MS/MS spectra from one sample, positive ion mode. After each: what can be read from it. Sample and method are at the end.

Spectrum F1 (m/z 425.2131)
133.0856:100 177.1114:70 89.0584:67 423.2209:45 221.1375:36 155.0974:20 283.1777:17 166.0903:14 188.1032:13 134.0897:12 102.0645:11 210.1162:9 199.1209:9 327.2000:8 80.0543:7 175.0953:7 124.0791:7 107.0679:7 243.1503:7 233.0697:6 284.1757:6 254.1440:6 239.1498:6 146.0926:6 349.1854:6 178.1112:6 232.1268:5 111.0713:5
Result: Small ions: 102.0645 C3H8N3O+, 89.0584 C4H9O2+. No formula scored well. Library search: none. Elutes at 218 s.

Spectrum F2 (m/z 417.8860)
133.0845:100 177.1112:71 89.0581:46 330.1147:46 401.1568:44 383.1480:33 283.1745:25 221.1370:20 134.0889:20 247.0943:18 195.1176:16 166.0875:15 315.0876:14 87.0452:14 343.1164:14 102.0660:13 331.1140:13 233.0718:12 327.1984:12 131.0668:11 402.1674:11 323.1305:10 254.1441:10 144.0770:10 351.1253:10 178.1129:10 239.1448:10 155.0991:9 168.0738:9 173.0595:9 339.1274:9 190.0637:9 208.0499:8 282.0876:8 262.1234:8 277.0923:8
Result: Small ions: 89.0581 C4H9O2+, 87.0452 C4H7O2+. No formula scored well. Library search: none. Elutes at 218 s.

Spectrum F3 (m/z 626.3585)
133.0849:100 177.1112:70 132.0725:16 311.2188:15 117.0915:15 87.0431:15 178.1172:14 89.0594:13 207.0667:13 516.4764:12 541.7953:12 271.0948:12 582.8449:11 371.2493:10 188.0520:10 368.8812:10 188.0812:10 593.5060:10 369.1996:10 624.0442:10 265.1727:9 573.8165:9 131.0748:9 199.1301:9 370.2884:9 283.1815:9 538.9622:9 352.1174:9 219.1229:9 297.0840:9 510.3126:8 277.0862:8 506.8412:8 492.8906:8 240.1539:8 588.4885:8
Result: Small ions: 89.0594 C4H9O2+, 87.0431 C4H7O2+. No formula scored well. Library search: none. Elutes at 221 s.

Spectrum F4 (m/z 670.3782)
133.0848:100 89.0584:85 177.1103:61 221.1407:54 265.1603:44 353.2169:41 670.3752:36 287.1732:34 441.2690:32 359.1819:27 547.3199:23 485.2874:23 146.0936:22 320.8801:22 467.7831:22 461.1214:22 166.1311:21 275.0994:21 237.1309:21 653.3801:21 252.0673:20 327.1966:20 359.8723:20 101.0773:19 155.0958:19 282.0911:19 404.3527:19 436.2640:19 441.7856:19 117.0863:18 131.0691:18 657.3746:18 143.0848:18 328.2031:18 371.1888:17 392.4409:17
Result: Small ions: 89.0584 C4H9O2+. Formula candidates: C34H56NO12+ 0.13. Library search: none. Elutes at 224 s.

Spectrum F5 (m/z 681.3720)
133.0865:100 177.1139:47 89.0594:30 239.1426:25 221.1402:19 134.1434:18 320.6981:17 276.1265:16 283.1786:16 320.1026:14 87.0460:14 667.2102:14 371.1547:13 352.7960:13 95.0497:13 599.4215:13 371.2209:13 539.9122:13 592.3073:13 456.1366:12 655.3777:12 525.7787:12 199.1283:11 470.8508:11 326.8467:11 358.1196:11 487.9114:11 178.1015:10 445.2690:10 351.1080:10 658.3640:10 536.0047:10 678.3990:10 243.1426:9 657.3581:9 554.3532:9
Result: Small ions: 89.0594 C4H9O2+, 87.0460 C4H7O2+. No formula scored well. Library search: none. Elutes at 224 s.

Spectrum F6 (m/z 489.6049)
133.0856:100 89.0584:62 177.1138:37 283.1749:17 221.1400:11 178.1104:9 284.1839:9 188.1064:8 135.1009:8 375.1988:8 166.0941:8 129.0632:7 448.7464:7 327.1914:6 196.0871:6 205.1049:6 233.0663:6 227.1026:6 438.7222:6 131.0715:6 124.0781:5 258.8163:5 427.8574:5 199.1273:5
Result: Small ions: 135.1009 C6H15O3+, 89.0584 C4H9O2+. No formula scored well. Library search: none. Elutes at 226 s.

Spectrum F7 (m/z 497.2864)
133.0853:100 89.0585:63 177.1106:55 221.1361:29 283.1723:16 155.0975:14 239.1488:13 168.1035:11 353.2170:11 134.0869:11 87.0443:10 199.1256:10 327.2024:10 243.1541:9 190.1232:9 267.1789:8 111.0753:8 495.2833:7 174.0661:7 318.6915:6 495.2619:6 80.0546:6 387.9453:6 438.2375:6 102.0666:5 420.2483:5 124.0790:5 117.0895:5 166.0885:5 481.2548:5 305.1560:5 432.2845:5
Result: Small ions: 89.0585 C4H9O2+, 87.0443 C4H7O2+. No formula scored well. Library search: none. Elutes at 228 s.

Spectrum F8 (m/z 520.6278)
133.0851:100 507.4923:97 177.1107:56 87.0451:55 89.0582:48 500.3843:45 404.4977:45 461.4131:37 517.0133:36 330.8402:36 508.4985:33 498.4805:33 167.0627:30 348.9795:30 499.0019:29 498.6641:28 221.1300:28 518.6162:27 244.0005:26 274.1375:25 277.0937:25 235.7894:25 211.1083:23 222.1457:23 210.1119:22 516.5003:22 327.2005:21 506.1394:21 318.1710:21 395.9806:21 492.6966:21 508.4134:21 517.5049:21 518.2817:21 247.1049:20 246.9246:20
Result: Small ions: 89.0582 C4H9O2+, 87.0451 C4H7O2+. No formula scored well. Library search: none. Elutes at 231 s.

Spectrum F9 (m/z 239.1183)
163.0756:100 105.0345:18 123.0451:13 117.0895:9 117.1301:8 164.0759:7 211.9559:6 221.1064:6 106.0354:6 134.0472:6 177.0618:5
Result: Formula candidates: C13H20O2P+ 0.09. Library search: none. Elutes at 247 s.

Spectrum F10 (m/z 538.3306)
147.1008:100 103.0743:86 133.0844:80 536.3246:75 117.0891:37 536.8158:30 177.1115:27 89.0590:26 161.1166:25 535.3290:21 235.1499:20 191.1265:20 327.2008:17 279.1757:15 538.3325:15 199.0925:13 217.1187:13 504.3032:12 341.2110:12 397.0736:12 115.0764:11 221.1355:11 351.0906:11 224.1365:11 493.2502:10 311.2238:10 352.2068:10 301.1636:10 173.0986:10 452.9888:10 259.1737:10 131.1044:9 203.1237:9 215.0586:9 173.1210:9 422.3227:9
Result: Small ions: 89.0590 C4H9O2+. No formula scored well. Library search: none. Elutes at 261 s.

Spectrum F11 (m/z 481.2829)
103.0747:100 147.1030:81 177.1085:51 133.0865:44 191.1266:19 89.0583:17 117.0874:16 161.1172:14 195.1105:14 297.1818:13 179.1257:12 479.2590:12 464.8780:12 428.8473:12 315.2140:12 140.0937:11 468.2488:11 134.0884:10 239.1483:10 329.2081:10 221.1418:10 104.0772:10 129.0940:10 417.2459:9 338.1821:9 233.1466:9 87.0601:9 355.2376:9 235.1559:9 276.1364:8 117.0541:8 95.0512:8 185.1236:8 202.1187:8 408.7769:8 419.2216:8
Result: Small ions: 117.0541 C5H9O3+, 89.0583 C4H9O2+. No formula scored well. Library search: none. Elutes at 267 s.

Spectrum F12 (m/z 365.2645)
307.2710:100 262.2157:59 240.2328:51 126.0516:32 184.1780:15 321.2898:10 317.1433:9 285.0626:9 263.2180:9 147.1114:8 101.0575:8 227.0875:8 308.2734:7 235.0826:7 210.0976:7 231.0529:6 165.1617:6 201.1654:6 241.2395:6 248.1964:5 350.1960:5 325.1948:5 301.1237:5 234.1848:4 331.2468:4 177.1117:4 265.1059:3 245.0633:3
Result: Ion formula probably C20H38NaO4+. The call may need more than this one scan. Elutes at 278 s.

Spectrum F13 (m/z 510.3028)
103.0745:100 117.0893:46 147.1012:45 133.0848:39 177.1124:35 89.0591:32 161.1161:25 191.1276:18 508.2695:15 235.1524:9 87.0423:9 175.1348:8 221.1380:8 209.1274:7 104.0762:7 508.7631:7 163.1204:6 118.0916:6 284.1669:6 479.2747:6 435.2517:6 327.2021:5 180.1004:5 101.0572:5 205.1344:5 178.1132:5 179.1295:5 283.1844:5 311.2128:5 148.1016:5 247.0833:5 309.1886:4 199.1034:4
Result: Small ions: 89.0591 C4H9O2+, 87.0423 C4H7O2+. No formula scored well. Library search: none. Elutes at 280 s.

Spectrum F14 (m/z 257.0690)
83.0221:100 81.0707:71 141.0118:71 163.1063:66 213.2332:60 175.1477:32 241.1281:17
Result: Small ions: 81.0707 C6H9+. No formula scored well. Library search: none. Elutes at 290 s.

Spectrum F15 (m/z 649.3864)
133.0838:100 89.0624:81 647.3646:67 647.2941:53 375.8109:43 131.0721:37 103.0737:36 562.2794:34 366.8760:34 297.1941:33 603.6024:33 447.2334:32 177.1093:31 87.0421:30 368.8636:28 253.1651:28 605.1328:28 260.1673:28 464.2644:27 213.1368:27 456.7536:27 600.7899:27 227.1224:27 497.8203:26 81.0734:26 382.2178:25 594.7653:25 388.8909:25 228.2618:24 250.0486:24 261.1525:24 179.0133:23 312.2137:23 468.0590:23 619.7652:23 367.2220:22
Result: Ion formula probably C36H55O10+. What was isolated is the M+2 isotope of that ion. Elutes at 299 s.

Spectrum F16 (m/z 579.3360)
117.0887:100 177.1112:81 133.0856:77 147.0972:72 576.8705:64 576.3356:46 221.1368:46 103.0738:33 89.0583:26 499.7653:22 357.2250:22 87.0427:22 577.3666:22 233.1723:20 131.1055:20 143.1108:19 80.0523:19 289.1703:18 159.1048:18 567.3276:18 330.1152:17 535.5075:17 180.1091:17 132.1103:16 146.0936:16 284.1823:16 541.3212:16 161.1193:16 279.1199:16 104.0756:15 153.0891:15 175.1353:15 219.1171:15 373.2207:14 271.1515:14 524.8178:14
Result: Small ions: 89.0583 C4H9O2+, 87.0427 C4H7O2+. No formula scored well. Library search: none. Elutes at 308 s.

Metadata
Species: Homo sapiens
MS platform: maXis
Material: facial skin swab
Method: C18 reverse phase, ESI positive, maXis
Extract: ethanol-water 1:1
Clinical group: healthy
Data set: Shiseido skin samples
Repository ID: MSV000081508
